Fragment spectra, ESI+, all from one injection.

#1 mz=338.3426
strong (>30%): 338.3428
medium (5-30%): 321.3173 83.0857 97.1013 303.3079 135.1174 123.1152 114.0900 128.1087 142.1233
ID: The ion is C22H44NO+. A better scan would help confirm this. Observed at 419 s.

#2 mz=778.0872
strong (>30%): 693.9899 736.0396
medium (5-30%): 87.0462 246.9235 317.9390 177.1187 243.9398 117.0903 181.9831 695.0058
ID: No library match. No confident formula. Neutral losses: C3H6 to 736.0396. Observed at 420 s.

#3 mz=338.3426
strong (>30%): 338.3438 [precursor] 321.3159 [C22H41O+]
medium (5-30%): 97.1023 303.3049 [C22H39+] 95.0859 [C7H11+] 128.1076 [C7H14NO+] 111.1173 [C8H15+] 81.0708 [C6H9+] 83.0856 [C6H11+] 114.0896
ID: A weak lead: FA 22:1 amide, C22H43NO, [M+H]+. (p = 0.50). Observed at 422 s.

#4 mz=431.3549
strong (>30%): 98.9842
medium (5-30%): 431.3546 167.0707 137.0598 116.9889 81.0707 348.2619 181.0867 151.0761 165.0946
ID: Best ion formula, uncertain: C28H47O3+. A better scan would help confirm this. Much of the strong signal is not assigned to this ion. Observed at 425 s.

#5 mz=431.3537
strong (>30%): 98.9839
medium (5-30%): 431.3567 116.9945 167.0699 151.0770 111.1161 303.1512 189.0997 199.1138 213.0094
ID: Best ion formula, uncertain: C28H47O3+. A better scan would help confirm this. Much of the strong signal is not assigned to this ion. Observed at 426 s.

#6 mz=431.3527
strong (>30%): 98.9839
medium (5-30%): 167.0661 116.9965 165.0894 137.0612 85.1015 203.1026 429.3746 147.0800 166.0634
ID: Best ion formula, uncertain: C28H47O3+. Much of the strong signal is not assigned to this ion. Observed at 429 s.

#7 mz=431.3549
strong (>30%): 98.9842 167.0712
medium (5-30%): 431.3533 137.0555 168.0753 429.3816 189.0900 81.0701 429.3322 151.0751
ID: Best ion formula, uncertain: C28H47O3+. A better scan would help confirm this. Much of the strong signal is not assigned to this ion. Observed at 432 s.

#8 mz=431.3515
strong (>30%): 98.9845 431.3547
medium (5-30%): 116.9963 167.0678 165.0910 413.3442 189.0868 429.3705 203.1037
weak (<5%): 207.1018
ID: Best ion formula, uncertain: C28H47O3+. A better scan would help confirm this. Much of the strong signal is not assigned to this ion. Observed at 433 s.

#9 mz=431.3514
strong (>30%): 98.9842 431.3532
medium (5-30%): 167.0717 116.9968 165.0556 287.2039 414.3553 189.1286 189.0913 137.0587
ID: Best ion formula, uncertain: C28H47O3+. Much of the strong signal is not assigned to this ion. Observed at 434 s.

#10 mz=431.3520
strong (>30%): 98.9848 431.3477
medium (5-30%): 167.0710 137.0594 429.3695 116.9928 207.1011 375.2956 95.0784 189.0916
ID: Best ion formula, uncertain: C28H47O3+. Much of the strong signal is not assigned to this ion. Observed at 435 s.

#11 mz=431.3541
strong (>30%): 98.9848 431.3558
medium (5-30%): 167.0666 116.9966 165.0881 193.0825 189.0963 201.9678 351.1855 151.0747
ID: Best ion formula, uncertain: C28H47O3+. A better scan would help confirm this. Much of the strong signal is not assigned to this ion. Observed at 435 s.

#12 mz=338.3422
strong (>30%): 338.3419 [precursor]
medium (5-30%): 321.3154 [C22H41O+] 97.1015 [C7H13+] 83.0864 [C6H11+] 81.0711 303.3059 [C22H39+] 111.1166 [C8H15+] 95.0861 [C7H11+] 322.3184 109.1014 [C8H13+]
ID: C22H44NO+; most likely C22H43NO as [M+H]+. No structure assigned. (p = 0.95). Observed at 438 s.

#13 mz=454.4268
strong (>30%): 436.4145 [C28H54NO2+] 184.1337 [C10H18NO2+] 437.4211
medium (5-30%): 270.3171 [C18H40N+] 187.0370 454.4261 [precursor] 138.1286 [C9H16N+] 166.1217 [C10H16NO+] 185.1359 268.2999 [C18H38N+]
ID: [M+H]+ of C28H55NO3; a weak lead is 10-(octadecylamino)-10-oxodecanoic acid, CCCCCCCCCCCCCCCCCCNC(=O)CCCCCCCCC(=O)O or something close to it. (p = 0.66). Observed at 440 s.
Structure candidates for C28H55NO3 [M+H]+, most likely first: 10-(octadecylamino)-10-oxodecanoic acid, CCCCCCCCCCCCCCCCCCNC(=O)CCCCCCCCC(=O)O 66%; not listed 34%

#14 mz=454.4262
strong (>30%): 436.4149 [C28H54NO2+] 184.1341 [C10H18NO2+]
medium (5-30%): 437.4187 270.3157 [C18H40N+] 187.0372 454.4240 [precursor] 98.9844 185.1387 138.1288 166.1224 [C10H16NO+]
ID: The ion is C28H56NO3+. A better scan would help confirm this. (p = 0.93). Observed at 441 s.

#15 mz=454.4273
strong (>30%): 436.4149 [C28H54NO2+] 187.0370 270.3152 [C18H40N+]
medium (5-30%): 184.1340 [C10H18NO2+] 437.4257 454.4237 [precursor] 98.9840 408.4177 [C27H54NO+] 166.1259 188.0414
ID: Best ion formula, uncertain: C28H56NO3+. (p = 0.84). Observed at 444 s.

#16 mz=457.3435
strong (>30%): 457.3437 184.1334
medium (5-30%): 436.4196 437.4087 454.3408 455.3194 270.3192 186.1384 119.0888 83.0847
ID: Best ion formula, uncertain: C28H45N2O3+. A better scan would help confirm this. Observed at 445 s.

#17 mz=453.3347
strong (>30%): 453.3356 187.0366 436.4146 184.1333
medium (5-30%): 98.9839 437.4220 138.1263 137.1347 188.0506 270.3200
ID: Best ion formula, uncertain: C30H45O3+. A better scan would help confirm this. Much of the strong signal is not assigned to this ion. Observed at 445 s.

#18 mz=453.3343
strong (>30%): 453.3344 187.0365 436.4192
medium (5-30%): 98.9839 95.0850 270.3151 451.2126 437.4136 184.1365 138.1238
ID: Best ion formula, uncertain: C30H45O3+. A better scan would help confirm this. Much of the strong signal is not assigned to this ion. Observed at 446 s.

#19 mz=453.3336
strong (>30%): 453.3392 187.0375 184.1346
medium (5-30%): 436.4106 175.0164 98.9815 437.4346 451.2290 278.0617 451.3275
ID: Best ion formula, uncertain: C30H45O3+. A better scan would help confirm this. Observed at 447 s.

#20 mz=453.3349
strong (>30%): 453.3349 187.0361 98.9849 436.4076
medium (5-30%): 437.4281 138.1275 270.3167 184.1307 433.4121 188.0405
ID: Best ion formula, uncertain: C30H45O3+. A better scan would help confirm this. Much of the strong signal is not assigned to this ion. Observed at 448 s.

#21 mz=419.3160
strong (>30%): 149.0236 [C8H5O3+]
medium (5-30%): 85.1010 [C6H13+] 127.1475 [C9H19+] 193.0831 153.0566 150.0272 137.0580 121.1071 167.0364 263.1658
ID: C26H43O4+; most likely C26H42O4 as [M+H]+. No structure assigned. Class: Benzene and substituted derivatives. (p = 0.87). Observed at 451 s.
Structure candidates for C26H42O4 [M+H]+, most likely first: Diisononyl phthalate, CC(C)CCCCCCOC(=O)c1ccccc1C(=O)OCCCCCCC(C)C 27%; Octyl decyl phthalate, CCCCCCCCCCOC(=O)c1ccccc1C(=O)OCCCCCCCC 7%; Dinonyl phthalate, CCCCCCCCCOC(=O)c1ccccc1C(=O)OCCCCCCCCC 4%; Bis(3,5,5-trimethylhexyl) phthalate, CC(CCOC(=O)c1ccccc1C(=O)OCCC(C)CC(C)(C)C)CC(C)(C)C 3%; not listed 59%

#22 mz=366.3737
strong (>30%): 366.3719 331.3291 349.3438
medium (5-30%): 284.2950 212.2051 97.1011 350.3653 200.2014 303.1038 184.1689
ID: Best ion formula, uncertain: C24H48NO+. A better scan would help confirm this. Observed at 455 s.

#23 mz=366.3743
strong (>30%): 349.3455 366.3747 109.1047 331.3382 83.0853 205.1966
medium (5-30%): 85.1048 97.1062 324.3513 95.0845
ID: A weak lead: FA 24:1 amide, C24H47NO, [M+H]+. Observed at 455 s.

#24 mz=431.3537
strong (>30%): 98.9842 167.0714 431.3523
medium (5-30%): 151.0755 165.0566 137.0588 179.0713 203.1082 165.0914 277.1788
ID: Best ion formula, uncertain: C28H47O3+. A better scan would help confirm this. Observed at 456 s.

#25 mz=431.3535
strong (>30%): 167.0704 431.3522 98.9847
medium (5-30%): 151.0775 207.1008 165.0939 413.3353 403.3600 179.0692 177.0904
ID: Best ion formula, uncertain: C28H47O3+. A better scan would help confirm this. Observed at 457 s.

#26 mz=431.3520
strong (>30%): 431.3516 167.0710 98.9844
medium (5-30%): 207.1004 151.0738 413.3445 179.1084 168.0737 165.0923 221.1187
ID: Best ion formula, uncertain: C28H47O3+. A better scan would help confirm this. Observed at 458 s.

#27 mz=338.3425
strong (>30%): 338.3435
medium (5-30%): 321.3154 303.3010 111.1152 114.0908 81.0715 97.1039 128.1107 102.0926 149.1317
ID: C22H44NO+; most likely C22H43NO as [M+H]+. No structure assigned. Observed at 459 s.

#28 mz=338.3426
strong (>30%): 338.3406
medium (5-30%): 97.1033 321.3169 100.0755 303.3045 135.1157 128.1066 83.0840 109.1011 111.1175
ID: The ion is C22H44NO+. Observed at 460 s.

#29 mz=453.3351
strong (>30%): 453.3358 [precursor] 187.0363 [C9H8NaO3+]
medium (5-30%): 205.0491 184.1302 98.9850
weak (<5%): 270.3252 118.8418 188.0401 89.0604 85.1035
ID: Best ion formula, uncertain: C28H46NaO3+. Another ion of the same compound would help confirm this. (p = 0.73). Observed at 461 s.

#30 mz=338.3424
strong (>30%): 338.3410 [precursor]
medium (5-30%): 321.3134 [C22H41O+] 97.1013 [C7H13+] 107.0853 [C8H11+] 95.0849 [C7H11+] 170.1545 [C10H20NO+] 100.0757 [C5H10NO+] 114.0940 198.1776 82.0734
ID: A weak lead: FA 22:1 amide, C22H43NO, [M+H]+. (p = 0.54). Observed at 461 s.

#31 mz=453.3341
strong (>30%): 187.0371 [C9H8NaO3+] 453.3340 [precursor]
medium (5-30%): 205.0486 436.4110 188.0399 270.3096
weak (<5%): 98.9862 116.9954 451.3163 186.8941
ID: Best ion formula, uncertain: C28H46NaO3+. Another ion of the same compound would help confirm this. (p = 0.84). Observed at 461 s.

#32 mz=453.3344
strong (>30%): 187.0369 [C9H8NaO3+] 453.3354 [precursor]
medium (5-30%): 205.0479 188.0399 98.9845
weak (<5%): 436.4145 437.4236 82.0665 227.2029 190.0899
ID: Best ion formula, uncertain: C28H46NaO3+. (p = 0.58). Observed at 462 s.
Structure candidates for C28H46O3 [M+Na]+, most likely first: Cc1c(O)cc2c(c1C=O)OC(C)(CCCC(C)CCCC(C)CCCC(C)C)CC2 11%; Cc1cc(O)c(C=O)c2c1OC(C)(CCCC(C)CCCC(C)CCCC(C)C)CC2 10%; CC(=O)c1c(O)ccc2c1OC(C)(CCCC(C)CCCC(C)CCCC(C)C)CC2 6%; CC(=O)c1cc2c(cc1O)OC(C)(CCCC(C)CCCC(C)CCCC(C)C)CC2 4%; not listed 69%

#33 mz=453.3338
strong (>30%): 187.0367 [C9H8NaO3+] 453.3322 [precursor]
medium (5-30%): 188.0411 98.9837 205.0459
weak (<5%): 436.4154 184.1316 408.4150 189.0409 156.1734
ID: Best ion formula, uncertain: C28H46NaO3+. (p = 0.58). Observed at 463 s.
Structure candidates for C28H46O3 [M+Na]+, most likely first: Cc1c(O)cc2c(c1C=O)OC(C)(CCCC(C)CCCC(C)CCCC(C)C)CC2 11%; Cc1cc(O)c(C=O)c2c1OC(C)(CCCC(C)CCCC(C)CCCC(C)C)CC2 10%; CC(=O)c1c(O)ccc2c1OC(C)(CCCC(C)CCCC(C)CCCC(C)C)CC2 6%; CC(=O)c1cc2c(cc1O)OC(C)(CCCC(C)CCCC(C)CCCC(C)C)CC2 4%; not listed 69%

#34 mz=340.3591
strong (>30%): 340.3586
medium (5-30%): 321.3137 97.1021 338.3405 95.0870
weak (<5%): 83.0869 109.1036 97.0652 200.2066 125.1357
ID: Best ion formula, uncertain: C22H46NO+. Observed at 472 s.

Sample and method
MS platform: maXis
Study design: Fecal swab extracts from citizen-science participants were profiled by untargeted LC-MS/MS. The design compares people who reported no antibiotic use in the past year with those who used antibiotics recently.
Run type: blank
Method: RP C18 LC-MS/MS positive, maXis qTOF
Data set: AMG 500 antibiotics 09222016
Tags: Fecal, American Gut, antibiotic
Accession: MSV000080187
